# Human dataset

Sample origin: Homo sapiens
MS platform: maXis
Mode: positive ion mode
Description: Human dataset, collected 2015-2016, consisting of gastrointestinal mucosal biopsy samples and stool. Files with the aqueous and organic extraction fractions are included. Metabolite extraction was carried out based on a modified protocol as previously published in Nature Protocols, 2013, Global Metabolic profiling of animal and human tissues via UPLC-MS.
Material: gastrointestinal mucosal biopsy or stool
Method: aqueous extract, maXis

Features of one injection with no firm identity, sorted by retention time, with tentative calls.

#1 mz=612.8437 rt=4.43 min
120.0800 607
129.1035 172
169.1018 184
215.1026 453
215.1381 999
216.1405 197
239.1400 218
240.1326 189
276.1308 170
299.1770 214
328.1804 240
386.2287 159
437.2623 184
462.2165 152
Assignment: Low-mass fragments fit 169.1018 C13H13+. Formula: undetermined. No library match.

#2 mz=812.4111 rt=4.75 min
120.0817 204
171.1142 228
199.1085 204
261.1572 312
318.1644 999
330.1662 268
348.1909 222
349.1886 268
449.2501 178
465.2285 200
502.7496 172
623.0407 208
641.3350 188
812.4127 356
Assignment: Low-mass fragments fit 120.0817 C8H10N+. Formula: undetermined. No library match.

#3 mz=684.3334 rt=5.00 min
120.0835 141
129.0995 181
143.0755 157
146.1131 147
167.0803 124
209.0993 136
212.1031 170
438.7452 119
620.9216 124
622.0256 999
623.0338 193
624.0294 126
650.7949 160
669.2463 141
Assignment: Formula: undetermined. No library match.

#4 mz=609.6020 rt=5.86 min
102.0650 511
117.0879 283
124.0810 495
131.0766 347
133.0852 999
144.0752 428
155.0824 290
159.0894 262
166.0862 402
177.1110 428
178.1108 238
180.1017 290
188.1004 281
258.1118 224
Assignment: Low-mass fragments fit 144.0752 C5H10N3O2+, 102.0650 C3H8N3O+. Formula: undetermined. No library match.

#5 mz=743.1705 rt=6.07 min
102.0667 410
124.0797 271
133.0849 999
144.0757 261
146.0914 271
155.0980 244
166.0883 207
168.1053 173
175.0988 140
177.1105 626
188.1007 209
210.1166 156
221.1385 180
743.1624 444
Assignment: Low-mass fragments fit 146.0914 C5H12N3O2+, 144.0757 C5H10N3O2+. Formula: undetermined. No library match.

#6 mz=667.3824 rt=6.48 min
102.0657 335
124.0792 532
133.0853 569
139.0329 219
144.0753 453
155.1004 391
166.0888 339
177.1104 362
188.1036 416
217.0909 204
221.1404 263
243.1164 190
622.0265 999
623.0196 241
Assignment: Low-mass fragments fit 144.0753 C5H10N3O2+. Formula: undetermined. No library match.

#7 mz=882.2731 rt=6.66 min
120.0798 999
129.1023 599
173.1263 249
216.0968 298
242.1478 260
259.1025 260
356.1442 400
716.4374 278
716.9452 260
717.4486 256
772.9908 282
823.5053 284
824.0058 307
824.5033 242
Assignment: Formula: undetermined. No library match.

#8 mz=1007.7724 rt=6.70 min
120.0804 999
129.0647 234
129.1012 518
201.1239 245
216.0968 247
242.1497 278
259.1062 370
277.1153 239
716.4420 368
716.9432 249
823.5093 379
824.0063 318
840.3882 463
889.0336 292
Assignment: Low-mass fragments fit 120.0804 C8H10N+. Formula: undetermined. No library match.

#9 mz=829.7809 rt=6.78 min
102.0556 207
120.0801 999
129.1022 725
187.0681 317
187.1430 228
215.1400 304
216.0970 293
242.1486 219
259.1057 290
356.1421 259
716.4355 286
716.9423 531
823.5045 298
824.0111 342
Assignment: Low-mass fragments fit 102.0556 C4H8NO2+. Formula: undetermined. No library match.

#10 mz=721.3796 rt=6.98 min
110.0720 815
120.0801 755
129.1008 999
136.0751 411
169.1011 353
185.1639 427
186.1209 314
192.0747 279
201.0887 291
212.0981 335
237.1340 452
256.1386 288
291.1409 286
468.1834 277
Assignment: Low-mass fragments fit 169.1011 C13H13+. Formula: undetermined. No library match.

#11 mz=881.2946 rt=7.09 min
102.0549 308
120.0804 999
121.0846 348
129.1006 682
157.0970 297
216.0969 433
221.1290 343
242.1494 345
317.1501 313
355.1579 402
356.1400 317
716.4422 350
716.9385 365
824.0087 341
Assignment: Low-mass fragments fit 120.0804 C8H10N+, 102.0549 C4H8NO2+. Formula: undetermined. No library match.

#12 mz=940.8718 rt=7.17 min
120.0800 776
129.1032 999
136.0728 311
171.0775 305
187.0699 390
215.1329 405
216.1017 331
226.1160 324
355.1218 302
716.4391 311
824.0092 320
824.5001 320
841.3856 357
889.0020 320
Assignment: Low-mass fragments fit 129.1032 C6H13N2O+. Formula: undetermined. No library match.

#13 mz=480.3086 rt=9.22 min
104.1062 303 (C5H14NO+)
177.1720 118
184.0735 107 (C5H15NO4P+)
185.0790 113 (C9H13O4+)
213.0340 118
252.9927 107
275.1777 111 (C14H28O3P+)
308.2957 149 (C20H38NO+)
339.2848 287
340.2869 162 (C20H38NO3+)
341.3035 999 (C21H41O3+)
342.3085 173
354.3539 122
429.8078 124
Assignment: Ion formula C23H47NO7P+; adduct and structure open. Likely class: Glycerophospholipids. This scan alone may not settle the call.
